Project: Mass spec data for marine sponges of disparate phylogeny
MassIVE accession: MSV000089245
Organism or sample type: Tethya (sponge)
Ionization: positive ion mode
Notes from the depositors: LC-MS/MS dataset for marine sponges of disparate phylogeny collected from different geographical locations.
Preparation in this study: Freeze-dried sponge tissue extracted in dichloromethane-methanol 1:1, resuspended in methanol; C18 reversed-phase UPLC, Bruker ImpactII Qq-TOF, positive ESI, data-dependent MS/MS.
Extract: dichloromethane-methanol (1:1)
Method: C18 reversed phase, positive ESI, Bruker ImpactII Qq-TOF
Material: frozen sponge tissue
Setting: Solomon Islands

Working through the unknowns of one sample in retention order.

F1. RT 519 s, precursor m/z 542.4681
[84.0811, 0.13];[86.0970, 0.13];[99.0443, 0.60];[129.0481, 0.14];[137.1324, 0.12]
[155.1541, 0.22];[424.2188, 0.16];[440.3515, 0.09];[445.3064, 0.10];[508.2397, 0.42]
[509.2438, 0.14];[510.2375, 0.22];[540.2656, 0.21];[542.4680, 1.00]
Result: Small ions: 155.1541 C9H19N2+, 86.0970 C5H12N+, 84.0811 C5H10N+. Commonly read as 86.0970 (leucine or isoleucine immonium), 84.0811 (lysine or pipecolate immonium), though other structures fit.

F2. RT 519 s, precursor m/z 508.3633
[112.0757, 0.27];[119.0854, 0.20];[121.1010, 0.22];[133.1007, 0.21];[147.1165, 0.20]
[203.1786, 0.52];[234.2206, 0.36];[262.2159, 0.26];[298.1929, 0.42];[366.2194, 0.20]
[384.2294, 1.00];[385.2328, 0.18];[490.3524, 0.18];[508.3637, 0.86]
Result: Best ion formula, uncertain: C29H50NO6+. Estimated probability 0.84.
Fragment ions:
508.3637 C29H50NO6+ precursor
490.3524 C29H48NO5+ loss of H2O
262.2159 C17H28NO+
234.2206 C16H28N+
203.1786 C15H23+
147.1165 C11H15+
119.0854 C9H11+
112.0757 C6H10NO+

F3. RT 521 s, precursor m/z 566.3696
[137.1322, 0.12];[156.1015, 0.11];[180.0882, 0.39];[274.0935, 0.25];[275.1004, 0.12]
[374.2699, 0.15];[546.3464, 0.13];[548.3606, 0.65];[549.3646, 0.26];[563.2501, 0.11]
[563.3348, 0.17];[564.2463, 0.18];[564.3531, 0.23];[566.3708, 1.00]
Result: Neutral losses: H2O to 548.3606.

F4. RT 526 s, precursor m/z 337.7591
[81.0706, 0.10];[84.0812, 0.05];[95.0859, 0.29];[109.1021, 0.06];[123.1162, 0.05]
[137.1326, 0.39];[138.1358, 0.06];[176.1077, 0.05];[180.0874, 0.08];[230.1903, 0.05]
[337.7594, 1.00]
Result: Small ions: 109.1021 C8H13+, 95.0859 C7H11+, 84.0812 C5H10N+, 81.0706 C6H9+.

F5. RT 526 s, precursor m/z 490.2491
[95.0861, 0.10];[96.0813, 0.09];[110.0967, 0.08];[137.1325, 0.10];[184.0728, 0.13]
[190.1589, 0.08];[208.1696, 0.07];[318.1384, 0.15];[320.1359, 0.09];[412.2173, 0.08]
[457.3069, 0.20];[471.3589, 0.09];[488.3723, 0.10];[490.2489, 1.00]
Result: Small ions: 110.0967 C7H12N+, 96.0813 C6H10N+, 95.0861 C7H11+.

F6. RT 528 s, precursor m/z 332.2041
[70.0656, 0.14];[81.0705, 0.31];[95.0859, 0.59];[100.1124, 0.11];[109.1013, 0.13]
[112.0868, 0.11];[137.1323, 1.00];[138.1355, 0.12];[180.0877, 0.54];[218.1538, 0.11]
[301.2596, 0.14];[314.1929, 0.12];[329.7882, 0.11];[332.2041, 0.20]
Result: Neutral losses: H2O to 314.1929. Candidate ion formulas, none certain: C16H30NO6+, score 0.55. If right, neutral C16H29NO6, [M+H]+. If C16H30NO6+: fragments: 218.1538 C14H20NO+, 180.0877 C6H14NO5+, 109.1013 C8H13+, 100.1124 C6H14N+, 95.0859 C7H11+, 81.0705 C6H9+, 70.0656 C4H8N+.

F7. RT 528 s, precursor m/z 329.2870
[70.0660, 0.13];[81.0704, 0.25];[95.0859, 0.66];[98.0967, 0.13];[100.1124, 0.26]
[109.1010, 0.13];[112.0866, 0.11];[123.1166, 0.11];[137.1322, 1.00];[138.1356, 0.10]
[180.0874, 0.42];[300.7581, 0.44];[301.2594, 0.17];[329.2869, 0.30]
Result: Small ions: 109.1010 C8H13+, 100.1124 C6H14N+, 98.0967 C6H12N+, 95.0859 C7H11+, 81.0704 C6H9+, 70.0660 C4H8N+.

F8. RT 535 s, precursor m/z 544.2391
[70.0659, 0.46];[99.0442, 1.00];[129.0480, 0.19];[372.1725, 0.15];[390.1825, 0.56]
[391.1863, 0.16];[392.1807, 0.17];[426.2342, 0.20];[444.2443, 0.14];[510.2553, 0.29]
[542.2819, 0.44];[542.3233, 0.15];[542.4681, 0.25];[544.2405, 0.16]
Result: Small ions: 70.0659 C4H8N+. Commonly read as 70.0659 (proline immonium), though other structures fit.

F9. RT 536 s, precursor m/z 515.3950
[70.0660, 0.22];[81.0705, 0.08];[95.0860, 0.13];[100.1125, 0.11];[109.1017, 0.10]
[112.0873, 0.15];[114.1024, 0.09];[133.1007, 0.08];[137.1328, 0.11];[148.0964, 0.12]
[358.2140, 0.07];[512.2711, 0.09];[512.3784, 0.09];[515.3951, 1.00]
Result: Best ion formula, uncertain: C30H51N4O3+. Estimated probability 0.79.
Fragment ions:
515.3951 C30H51N4O3+ precursor
358.2140 C20H28N3O3+
148.0964 C6H14NO3+
114.1024 C5H12N3+
112.0873 C5H10N3+
109.1017 C8H13+
100.1125 C6H14N+
95.0860 C7H11+
81.0705 C6H9+
70.0660 C4H8N+

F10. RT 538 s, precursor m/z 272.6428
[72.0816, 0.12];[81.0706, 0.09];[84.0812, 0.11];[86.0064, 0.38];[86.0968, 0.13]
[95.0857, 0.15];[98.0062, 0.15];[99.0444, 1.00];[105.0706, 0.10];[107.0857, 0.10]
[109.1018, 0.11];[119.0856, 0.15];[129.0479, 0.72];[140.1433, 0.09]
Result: Small ions: 72.0816 C4H10N+.

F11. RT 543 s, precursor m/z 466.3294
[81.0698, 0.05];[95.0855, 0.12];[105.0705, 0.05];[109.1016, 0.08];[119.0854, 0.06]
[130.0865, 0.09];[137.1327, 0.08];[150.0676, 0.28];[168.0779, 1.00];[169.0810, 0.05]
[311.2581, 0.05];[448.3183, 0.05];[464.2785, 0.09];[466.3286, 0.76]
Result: C23H49NO6P+; most likely C23H48NO6P as [M+H]+. No structure assigned. Estimated probability 0.81.
Chance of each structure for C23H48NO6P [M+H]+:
Stellettacholine b, CC(C)CCCCCCCCCC(C)C(=O)OCC(O)COP(=O)([O-])CC[N+](C)(C)C: 0.24
CCCCCCCCCCCCCCC(=O)OCC(O)COP(=O)([O-])CC[N+](C)(C)C (in silico): 0.03
none of these: 0.73
Fragment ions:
466.3286 C23H49NO6P+ precursor
448.3183 C23H47NO5P+ loss of H2O
311.2581 C19H35O3+
168.0779 C5H15NO3P+
130.0865 C6H12NO2+
119.0854 C9H11+
109.1016 C8H13+
105.0705 C8H9+
95.0855 C7H11+
81.0698 C6H9+

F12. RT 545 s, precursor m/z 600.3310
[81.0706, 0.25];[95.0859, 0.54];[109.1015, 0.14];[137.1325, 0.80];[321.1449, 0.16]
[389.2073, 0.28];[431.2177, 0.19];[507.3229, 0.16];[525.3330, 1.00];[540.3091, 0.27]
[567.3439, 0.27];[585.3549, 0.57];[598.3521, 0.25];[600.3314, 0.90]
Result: Neutral losses: C2H4O2 to 540.3091. Small ions: 109.1015 C8H13+, 95.0859 C7H11+, 81.0706 C6H9+.

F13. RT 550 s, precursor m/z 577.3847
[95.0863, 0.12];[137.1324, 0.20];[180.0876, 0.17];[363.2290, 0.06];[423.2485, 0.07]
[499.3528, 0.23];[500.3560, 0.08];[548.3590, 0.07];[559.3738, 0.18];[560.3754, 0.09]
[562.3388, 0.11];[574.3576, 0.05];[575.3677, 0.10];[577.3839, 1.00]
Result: Neutral losses: H2O to 559.3738. Candidate ion formulas, none certain: C32H53N2O7+, score 0.57. If right, neutral C32H52N2O7, [M+H]+. If C32H53N2O7+: fragments: 559.3738 C32H51N2O6+, 548.3590 C31H50NO7+, 499.3528 C30H47N2O4+, 423.2485 C22H35N2O6+, 363.2290 C20H31N2O4+, 180.0876 C6H14NO5+, 95.0863 C7H11+.

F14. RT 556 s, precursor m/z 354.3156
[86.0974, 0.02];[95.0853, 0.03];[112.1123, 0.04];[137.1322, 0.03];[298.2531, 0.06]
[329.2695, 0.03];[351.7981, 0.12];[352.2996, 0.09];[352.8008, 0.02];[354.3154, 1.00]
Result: Neutral losses: C4H8 to 298.2531. Small ions: 112.1123 C7H14N+, 95.0853 C7H11+, 86.0974 C5H12N+. Commonly read as 86.0974 (leucine or isoleucine immonium), though other structures fit.

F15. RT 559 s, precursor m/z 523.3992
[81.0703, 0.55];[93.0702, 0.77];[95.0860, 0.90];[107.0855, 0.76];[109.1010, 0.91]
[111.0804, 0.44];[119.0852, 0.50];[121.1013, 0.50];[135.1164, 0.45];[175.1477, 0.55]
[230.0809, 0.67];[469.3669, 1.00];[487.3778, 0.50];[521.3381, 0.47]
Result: Neutral losses: 2 H2O to 487.3778, 3 H2O to 469.3669. Candidate ion formulas, none certain: C31H55O6+, score 0.67. If right, neutral C31H54O6, [M+H]+. If C31H55O6+: peaks explained: 487.3778 C31H51O4+, 469.3669 C31H49O3+, 175.1477 C13H19+, 119.0852 C9H11+, 111.0804 C7H11O+, 109.1010 C8H13+, 107.0855 C8H11+, 95.0860 C7H11+, 93.0702 C7H9+, 81.0703 C6H9+. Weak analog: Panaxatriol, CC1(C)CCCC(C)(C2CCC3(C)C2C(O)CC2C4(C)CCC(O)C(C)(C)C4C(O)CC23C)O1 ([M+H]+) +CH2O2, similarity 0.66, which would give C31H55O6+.

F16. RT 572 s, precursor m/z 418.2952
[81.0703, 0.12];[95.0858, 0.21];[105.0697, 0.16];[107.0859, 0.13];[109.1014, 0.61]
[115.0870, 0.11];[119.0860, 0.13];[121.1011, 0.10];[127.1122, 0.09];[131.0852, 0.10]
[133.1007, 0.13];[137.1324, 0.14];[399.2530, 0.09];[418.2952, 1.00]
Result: C25H40NO4+; most likely C25H36O4 as [M+NH4]+. No structure assigned. Estimated probability 0.71.
Fragment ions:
418.2952 C25H40NO4+ precursor
131.0852 C10H11+
127.1122 C8H15O+
119.0860 C9H11+
109.1014 C8H13+
107.0859 C8H11+
105.0697 C8H9+
95.0858 C7H11+
81.0703 C6H9+

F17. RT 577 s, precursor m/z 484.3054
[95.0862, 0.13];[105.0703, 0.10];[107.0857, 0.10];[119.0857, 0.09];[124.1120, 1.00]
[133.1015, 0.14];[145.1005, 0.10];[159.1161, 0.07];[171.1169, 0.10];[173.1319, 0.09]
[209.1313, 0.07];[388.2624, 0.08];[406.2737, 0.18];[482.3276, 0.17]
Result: Small ions: 171.1169 C13H15+, 124.1120 C8H14N+, 119.0857 C9H11+, 107.0857 C8H11+, 105.0703 C8H9+, 95.0862 C7H11+. Candidate ion formulas, none certain: C29H42NO5+, score 0.43.

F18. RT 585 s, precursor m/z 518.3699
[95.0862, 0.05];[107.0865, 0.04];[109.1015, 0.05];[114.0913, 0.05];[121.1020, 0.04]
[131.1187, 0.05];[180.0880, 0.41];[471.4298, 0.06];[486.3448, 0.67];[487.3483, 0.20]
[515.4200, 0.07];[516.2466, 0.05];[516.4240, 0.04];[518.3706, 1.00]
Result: Neutral losses: CH4O to 486.3448. Small ions: 131.1187 C6H15N2O+, 109.1015 C8H13+, 107.0865 C8H11+, 95.0862 C7H11+.

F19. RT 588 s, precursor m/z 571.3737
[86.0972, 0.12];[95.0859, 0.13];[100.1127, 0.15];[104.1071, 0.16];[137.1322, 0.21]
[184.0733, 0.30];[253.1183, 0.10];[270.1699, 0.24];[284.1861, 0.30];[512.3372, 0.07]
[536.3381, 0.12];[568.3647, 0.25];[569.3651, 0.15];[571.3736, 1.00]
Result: Neutral losses: H2O + NH3 to 536.3381. Small ions: 104.1071 C5H14NO+, 100.1127 C6H14N+, 95.0859 C7H11+, 86.0972 C5H12N+. Commonly read as 104.1071 (choline), though other structures fit.

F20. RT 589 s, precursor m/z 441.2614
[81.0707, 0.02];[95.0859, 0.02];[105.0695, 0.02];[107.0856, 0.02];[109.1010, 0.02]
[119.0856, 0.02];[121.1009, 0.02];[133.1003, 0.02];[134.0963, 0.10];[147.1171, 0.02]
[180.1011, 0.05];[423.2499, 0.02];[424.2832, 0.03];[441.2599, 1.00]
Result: The ion is C25H38NaO5+. Class: Prenol lipids. This ion alone may not settle the call. Estimated probability 0.98.
Fragment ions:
441.2599 C25H38NaO5+ precursor
423.2499 C25H36NaO4+ loss of H2O
147.1171 C11H15+
119.0856 C9H11+
109.1010 C8H13+
107.0856 C8H11+
105.0695 C8H9+
95.0859 C7H11+
81.0707 C6H9+

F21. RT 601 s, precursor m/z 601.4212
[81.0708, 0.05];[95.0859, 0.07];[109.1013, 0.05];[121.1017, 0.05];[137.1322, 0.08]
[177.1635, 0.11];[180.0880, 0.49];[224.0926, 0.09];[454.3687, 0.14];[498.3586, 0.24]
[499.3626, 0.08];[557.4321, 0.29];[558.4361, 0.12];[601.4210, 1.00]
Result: Neutral losses: CO2 to 557.4321. Small ions: 109.1013 C8H13+, 95.0859 C7H11+, 81.0708 C6H9+. Candidate ion formulas, none certain: C35H57N2O6+, score 0.10.

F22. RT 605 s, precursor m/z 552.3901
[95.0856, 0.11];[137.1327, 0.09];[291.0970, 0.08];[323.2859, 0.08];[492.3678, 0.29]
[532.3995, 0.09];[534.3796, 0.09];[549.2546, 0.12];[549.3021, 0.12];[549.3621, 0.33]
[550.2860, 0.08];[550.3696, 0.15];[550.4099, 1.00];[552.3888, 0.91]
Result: Neutral losses: C2H4O2 to 492.3678. Small ions: 95.0856 C7H11+.

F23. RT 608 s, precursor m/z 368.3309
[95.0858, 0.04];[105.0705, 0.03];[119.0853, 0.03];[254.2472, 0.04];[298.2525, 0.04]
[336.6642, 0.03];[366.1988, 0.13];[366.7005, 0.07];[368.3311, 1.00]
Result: Small ions: 119.0853 C9H11+, 105.0705 C8H9+, 95.0858 C7H11+.

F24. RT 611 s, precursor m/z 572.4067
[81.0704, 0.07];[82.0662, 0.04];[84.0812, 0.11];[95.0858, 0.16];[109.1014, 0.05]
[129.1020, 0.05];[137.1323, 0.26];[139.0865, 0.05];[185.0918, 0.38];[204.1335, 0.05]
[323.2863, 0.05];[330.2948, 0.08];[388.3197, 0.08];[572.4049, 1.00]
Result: Small ions: 109.1014 C8H13+, 95.0858 C7H11+, 84.0812 C5H10N+, 82.0662 C5H8N+, 81.0704 C6H9+. Commonly read as 84.0812 (lysine or pipecolate immonium), though other structures fit.

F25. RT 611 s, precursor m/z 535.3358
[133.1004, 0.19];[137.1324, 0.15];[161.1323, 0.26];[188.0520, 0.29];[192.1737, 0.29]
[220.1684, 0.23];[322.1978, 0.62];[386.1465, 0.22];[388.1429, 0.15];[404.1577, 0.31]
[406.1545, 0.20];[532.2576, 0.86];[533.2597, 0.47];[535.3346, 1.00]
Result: Best ion formula, uncertain: C27H48N2NaO7+. This ion alone may not settle the call. Estimated probability 0.71.
Fragment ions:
535.3346 C27H48N2NaO7+ precursor
322.1978 C16H29NNaO4+
192.1737 C13H22N+
188.0520 C5H11NNaO5+
161.1323 C12H17+

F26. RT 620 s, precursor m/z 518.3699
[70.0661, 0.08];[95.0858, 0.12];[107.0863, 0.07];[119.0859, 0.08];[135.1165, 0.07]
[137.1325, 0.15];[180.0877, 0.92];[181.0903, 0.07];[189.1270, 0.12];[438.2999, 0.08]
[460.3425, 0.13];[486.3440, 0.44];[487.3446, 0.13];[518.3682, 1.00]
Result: Neutral losses: CH4O to 486.3440. Small ions: 119.0859 C9H11+, 107.0863 C8H11+, 95.0858 C7H11+, 70.0661 C4H8N+.

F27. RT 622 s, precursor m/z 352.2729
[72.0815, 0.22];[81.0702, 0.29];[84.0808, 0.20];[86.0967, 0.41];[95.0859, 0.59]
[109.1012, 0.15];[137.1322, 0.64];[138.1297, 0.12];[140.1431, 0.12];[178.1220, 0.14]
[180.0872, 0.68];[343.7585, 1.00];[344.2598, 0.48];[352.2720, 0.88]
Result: Small ions: 140.1431 C9H18N+, 109.1012 C8H13+, 95.0859 C7H11+, 86.0967 C5H12N+, 84.0808 C5H10N+, 81.0702 C6H9+, 72.0815 C4H10N+. Commonly read as 86.0967 (leucine or isoleucine immonium), 84.0808 (lysine or pipecolate immonium), though other structures fit.

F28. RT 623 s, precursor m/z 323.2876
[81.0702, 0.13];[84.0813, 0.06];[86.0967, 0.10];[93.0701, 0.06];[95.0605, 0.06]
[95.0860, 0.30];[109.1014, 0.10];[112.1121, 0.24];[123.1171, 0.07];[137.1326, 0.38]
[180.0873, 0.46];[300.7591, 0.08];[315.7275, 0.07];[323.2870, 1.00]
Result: Small ions: 112.1121 C7H14N+, 109.1014 C8H13+, 95.0860 C7H11+, 95.0605 C5H7N2+, 93.0701 C7H9+, 86.0967 C5H12N+, 84.0813 C5H10N+, 81.0702 C6H9+. Commonly read as 86.0967 (leucine or isoleucine immonium), though other structures fit.

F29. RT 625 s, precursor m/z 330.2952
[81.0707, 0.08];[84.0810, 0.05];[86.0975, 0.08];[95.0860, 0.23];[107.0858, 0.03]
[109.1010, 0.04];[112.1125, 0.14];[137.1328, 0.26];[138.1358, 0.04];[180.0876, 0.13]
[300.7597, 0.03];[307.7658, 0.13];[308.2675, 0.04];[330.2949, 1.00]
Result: Small ions: 112.1125 C7H14N+, 109.1010 C8H13+, 107.0858 C8H11+, 95.0860 C7H11+, 86.0975 C5H12N+, 84.0810 C5H10N+, 81.0707 C6H9+. Commonly read as 86.0975 (leucine or isoleucine immonium), 84.0810 (lysine or pipecolate immonium), though other structures fit.
